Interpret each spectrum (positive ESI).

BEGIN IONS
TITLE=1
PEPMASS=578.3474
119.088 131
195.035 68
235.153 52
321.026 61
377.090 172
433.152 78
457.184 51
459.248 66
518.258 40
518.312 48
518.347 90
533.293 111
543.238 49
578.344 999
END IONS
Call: Mass differences fit C2H7N to 533.293. RT = 1.9 min

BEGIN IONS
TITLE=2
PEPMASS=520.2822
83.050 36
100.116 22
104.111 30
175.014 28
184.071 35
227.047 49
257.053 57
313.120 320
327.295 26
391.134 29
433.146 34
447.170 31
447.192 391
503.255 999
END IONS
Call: Formula candidates: C27H42N3O5S+ 0.30. Mass differences fit NH3 to 503.255. RT = 2.1 min

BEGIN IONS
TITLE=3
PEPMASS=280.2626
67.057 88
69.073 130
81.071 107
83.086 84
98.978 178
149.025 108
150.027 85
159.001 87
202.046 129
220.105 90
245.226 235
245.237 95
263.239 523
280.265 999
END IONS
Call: Best ion formula, uncertain: C18H34NO+. RT = 2.2 min

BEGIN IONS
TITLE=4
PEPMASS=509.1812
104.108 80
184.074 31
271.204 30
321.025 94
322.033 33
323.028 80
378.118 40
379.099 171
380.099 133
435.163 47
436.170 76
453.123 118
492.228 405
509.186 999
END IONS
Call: Mass differences fit C4H8 to 453.123. Small ions: 104.108 C5H14NO+. RT = 2.3 min

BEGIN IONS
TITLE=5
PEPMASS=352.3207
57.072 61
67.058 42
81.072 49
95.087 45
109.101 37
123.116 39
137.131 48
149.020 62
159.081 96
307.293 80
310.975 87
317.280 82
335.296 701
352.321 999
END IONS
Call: Best ion formula, uncertain: C22H42NO2+. Estimated probability 0.87. RT = 2.5 min

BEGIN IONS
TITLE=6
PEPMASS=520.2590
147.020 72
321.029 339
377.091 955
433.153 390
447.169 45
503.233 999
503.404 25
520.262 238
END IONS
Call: Formula candidates: C28H39KN3O4+ 0.69; C33H34N3O3+ 0.19. Top candidate: [M+K]+ of C28H39N3O4. Mass differences fit NH3 to 503.233. RT = 2.6 min

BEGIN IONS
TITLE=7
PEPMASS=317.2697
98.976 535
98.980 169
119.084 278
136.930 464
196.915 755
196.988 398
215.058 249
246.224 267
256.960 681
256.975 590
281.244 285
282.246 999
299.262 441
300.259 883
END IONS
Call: Best ion formula, uncertain: C18H37O4+. This scan alone may not settle the call. Some main peaks are unassigned, so the spectrum may be mixed. RT = 2.9 min

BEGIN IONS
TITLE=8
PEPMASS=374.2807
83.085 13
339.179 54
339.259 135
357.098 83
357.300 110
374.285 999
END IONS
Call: Best ion formula, uncertain: C22H41KNO+. Another ion of the same compound would help confirm this. RT = 4.0 min

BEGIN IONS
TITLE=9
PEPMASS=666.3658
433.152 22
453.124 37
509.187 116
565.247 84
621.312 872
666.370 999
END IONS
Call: Formula candidates: C31H56NO14+ 0.27. Mass differences fit C2H7N to 621.312. RT = 4.7 min

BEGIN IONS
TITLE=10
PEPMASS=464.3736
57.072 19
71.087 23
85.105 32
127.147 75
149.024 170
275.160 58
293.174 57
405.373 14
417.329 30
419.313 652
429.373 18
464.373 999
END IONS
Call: Best ion formula, uncertain: C28H50NO4+. Estimated probability 0.74. RT = 5.0 min

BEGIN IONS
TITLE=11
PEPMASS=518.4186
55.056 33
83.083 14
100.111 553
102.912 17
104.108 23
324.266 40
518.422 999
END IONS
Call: Formula candidates: C32H56NO4+ 0.55. Small ions: 100.111 C6H14N+. RT = 5.2 min

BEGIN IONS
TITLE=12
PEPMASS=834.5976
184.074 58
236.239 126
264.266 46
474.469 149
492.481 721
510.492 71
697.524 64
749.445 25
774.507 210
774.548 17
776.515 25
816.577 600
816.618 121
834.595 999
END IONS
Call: A weak lead: Hex2Cer 32:1;O2, C44H83NO13, [M+H]+. Estimated probability 0.56. RT = 5.3 min

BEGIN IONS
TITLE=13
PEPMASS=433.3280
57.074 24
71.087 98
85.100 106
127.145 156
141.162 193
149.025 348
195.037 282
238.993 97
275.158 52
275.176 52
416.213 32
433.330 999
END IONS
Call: Ion formula C27H45O4+; adduct and structure open. This scan alone may not settle the call. RT = 5.4 min

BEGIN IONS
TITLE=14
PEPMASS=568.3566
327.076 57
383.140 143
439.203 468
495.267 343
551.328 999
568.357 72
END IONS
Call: C34H51NO4P+; most likely C34H47O4P as [M+NH4]+. No structure assigned. Estimated probability 0.90. RT = 5.7 min.
Possible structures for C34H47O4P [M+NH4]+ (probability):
  bis(2,4-ditert-butylphenyl) phenyl phosphate, CC(C)(C)c1ccc(OP(=O)(Oc2ccccc2)Oc2ccc(C(C)(C)C)cc2C(C)(C)C)c(C(C)(C)C)c1 0.22
  CC(C)(C)c1ccc(OP(=O)(Oc2ccc(C(C)(C)C)cc2)Oc2ccc(C(C)(C)C)cc2C(C)(C)C)cc1 (in silico) 0.12
  not listed 0.66

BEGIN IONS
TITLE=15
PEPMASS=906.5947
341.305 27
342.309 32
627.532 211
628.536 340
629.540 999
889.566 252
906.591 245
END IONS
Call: Ion formula C47H87NO13P+; adduct and structure open. The selected precursor is its M+2 isotope peak. Estimated probability 0.94. RT = 5.9 min

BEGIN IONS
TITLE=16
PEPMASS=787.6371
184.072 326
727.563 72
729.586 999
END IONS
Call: A weak lead: SM 39:2;O3, C44H87N2O7P, [M+H]+. This scan alone may not settle the call. Estimated probability 0.59. RT = 6.1 min

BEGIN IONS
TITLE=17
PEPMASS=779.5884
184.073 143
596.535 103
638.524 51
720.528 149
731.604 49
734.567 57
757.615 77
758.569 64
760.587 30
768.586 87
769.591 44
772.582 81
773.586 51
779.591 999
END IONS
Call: A weak lead: PS O-35:1, C41H80NO9P, [M+NH4]+. Estimated probability 0.60. RT = 6.8 min

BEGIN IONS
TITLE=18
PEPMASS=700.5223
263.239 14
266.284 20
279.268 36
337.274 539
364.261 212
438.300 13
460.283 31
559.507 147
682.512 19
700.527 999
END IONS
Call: A weak lead: PE O-34:3, C39H74NO7P, [M+H]+. Estimated probability 0.58. RT = 6.8 min

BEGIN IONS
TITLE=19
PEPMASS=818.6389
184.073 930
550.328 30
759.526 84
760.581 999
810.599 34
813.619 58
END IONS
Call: Ion formula C47H90NNaO6P+; adduct and structure open. Another ion of the same compound would help confirm this. RT = 7.2 min

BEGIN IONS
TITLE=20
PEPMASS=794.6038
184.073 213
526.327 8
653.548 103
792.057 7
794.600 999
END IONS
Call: Likely the lipid PC O-38:5 (C46H84NO7P, [M+H]+). Estimated probability 0.83. RT = 7.4 min

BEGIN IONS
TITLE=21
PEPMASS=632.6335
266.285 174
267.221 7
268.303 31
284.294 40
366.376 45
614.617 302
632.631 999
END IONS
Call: Ion formula C42H82NO2+; adduct and structure open. RT = 8.7 min

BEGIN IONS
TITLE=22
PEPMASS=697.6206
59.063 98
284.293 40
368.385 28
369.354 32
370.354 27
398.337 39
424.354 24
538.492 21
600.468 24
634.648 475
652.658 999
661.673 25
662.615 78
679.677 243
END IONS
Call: Reads as inorganic or metal-containing ion. Estimated probability 0.80. RT = 9.2 min

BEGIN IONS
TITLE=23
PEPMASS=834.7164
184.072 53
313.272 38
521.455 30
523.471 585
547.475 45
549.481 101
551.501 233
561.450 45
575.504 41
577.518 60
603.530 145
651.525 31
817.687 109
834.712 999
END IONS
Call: C51H96NO7+; most likely C51H92O7 as [M+NH4]+. No structure assigned. Estimated probability 0.80. RT = 9.7 min

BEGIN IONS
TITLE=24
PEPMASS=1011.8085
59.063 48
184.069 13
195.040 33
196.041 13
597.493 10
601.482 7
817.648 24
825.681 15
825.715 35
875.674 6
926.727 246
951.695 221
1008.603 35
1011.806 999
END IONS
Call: Best ion formula, uncertain: C65H107N2O6+. Another ion of the same compound would help confirm this. Estimated probability 0.86. RT = 10.1 min

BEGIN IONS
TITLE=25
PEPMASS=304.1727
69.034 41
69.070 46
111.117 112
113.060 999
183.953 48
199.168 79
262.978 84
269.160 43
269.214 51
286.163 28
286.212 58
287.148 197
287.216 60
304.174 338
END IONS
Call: [M+NH4]+ of C14H22O6; best candidate, uncertain: C=C(C)C(=O)OCCOCCOCCOC(=O)C(=C)C. Estimated probability 0.65. RT = 11.4 min.
Possible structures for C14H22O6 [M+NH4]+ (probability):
  C=C(C)C(=O)OCCOCCOCCOC(=O)C(=C)C 0.65
  not listed 0.35

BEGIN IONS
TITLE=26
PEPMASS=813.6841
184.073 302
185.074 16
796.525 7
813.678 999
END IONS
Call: Likely the lipid SM 42:2;O2 (C47H93N2O6P, [M+H]+). Estimated probability 0.82. RT = 12.8 min

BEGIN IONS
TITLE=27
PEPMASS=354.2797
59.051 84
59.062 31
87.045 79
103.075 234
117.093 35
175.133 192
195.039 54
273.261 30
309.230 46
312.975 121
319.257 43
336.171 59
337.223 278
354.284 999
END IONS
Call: Small ions: 87.045 C4H7O2+. RT = 13.1 min

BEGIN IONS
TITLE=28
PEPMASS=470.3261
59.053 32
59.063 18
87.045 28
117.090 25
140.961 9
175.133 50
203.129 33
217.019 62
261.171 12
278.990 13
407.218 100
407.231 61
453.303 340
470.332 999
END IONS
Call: Mass differences fit NH3 to 453.303. Small ions: 87.045 C4H7O2+. RT = 13.3 min

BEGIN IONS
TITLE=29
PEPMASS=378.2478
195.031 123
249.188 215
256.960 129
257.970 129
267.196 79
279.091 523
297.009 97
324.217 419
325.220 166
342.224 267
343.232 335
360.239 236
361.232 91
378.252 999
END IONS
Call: Mass differences fit H2O to 360.239, 3 H2O to 324.217. RT = 14.2 min

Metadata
Species: Homo sapiens
Treatment: before aromatase inhibitor therapy
Material: serum
Clinical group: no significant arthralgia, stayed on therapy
Time: baseline
Method: positive mode
Dataset: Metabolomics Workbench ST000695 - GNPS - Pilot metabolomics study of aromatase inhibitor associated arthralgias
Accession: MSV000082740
